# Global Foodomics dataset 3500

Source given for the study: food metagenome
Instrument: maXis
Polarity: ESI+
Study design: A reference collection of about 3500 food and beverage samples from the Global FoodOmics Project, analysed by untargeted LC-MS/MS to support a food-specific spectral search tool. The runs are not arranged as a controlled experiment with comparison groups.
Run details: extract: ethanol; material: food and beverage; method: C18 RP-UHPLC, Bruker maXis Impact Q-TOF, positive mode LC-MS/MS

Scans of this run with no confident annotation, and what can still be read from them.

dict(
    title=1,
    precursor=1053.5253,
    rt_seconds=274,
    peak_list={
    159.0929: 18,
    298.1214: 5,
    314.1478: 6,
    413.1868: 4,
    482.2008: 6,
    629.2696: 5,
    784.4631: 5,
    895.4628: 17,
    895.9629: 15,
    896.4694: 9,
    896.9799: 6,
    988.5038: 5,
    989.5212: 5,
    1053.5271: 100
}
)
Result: Ion formula C51H82NaO21+; adduct and structure open. This ion alone may not settle the call. (p = 0.97).
Peaks: 989.5212 C50H78NaO18+ (loss of CH2O2 + H2O) | 1053.5271 precursor

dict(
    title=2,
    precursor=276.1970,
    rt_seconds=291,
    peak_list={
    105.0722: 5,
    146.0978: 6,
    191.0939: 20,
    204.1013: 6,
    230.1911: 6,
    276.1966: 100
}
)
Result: C17H26NO2+; most likely C17H25NO2 as [M+H]+. No structure assigned.

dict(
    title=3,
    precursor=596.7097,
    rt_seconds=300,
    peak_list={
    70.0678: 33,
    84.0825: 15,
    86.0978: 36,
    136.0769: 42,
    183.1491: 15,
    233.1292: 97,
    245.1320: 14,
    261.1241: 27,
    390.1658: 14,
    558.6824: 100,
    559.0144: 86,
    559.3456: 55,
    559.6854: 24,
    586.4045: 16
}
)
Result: Low-mass fragments fit 136.0769 C8H10NO+, 86.0978 C5H12N+.

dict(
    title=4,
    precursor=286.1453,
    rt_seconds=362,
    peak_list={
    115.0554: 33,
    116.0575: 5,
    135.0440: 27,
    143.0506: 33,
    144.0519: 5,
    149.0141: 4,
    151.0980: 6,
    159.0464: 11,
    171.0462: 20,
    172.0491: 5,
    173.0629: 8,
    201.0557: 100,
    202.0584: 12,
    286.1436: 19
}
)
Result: Ion formula probably C17H20NO3+. This scan alone may not settle the call. (p = 0.84).
Peaks: 115.0554 C9H7+ | 143.0506 C10H7O+ | 171.0462 C11H7O2+ | 201.0557 C12H9O3+ (loss of C5H11N) | 286.1436 precursor

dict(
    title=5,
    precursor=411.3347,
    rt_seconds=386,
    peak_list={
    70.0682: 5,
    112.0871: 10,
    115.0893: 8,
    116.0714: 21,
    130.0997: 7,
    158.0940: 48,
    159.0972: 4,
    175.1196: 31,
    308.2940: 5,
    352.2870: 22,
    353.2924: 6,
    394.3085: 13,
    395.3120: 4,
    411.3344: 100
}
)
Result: A weak lead: FA 16:1 amide of arginine, C22H42N4O3, [M+H]+. (p = 0.64).
Peaks: 112.0871 C5H10N3+ | 116.0714 C5H10NO2+ | 158.0940 C6H12N3O2+ | 175.1196 C6H15N4O2+ | 352.2870 C21H38NO3+ (loss of CH5N3) | 394.3085 C22H40N3O3+ (loss of NH3) | 411.3344 precursor

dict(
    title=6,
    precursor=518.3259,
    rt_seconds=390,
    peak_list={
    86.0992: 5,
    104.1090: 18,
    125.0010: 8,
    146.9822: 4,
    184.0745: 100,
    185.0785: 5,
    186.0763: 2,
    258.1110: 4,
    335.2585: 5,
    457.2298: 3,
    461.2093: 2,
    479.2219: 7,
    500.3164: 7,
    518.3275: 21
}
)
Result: A weak lead: LPC 18:3, C26H48NO7P, [M+H]+. This scan alone may not settle the call. (p = 0.64).
Peaks: 125.0010 C2H6O4P+ | 184.0745 C5H15NO4P+ | 258.1110 C8H21NO6P+ | 500.3164 C26H47NO6P+ (loss of H2O) | 518.3275 precursor

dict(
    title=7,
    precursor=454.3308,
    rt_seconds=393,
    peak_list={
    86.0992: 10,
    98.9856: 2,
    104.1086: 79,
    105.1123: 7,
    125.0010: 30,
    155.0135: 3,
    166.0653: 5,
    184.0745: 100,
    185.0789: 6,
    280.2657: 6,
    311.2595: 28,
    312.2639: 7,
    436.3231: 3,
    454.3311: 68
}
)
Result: Probably LPC O-14:0, C22H48NO6P, as [M+H]+. (p = 0.79).
Peaks: 104.1086 C5H14NO+ | 125.0010 C2H6O4P+ | 184.0745 C5H15NO4P+ | 311.2595 C19H35O3+ | 454.3311 precursor

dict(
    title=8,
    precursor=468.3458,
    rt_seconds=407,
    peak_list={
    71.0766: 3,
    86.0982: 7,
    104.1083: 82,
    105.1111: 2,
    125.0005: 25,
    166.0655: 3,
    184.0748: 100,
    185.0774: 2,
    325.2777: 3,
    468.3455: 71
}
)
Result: A weak lead: LPC O-15:0, C23H50NO6P, [M+H]+. (p = 0.61).
Peaks: 104.1083 C5H14NO+ | 125.0005 C2H6O4P+ | 184.0748 C5H15NO4P+ | 468.3455 precursor
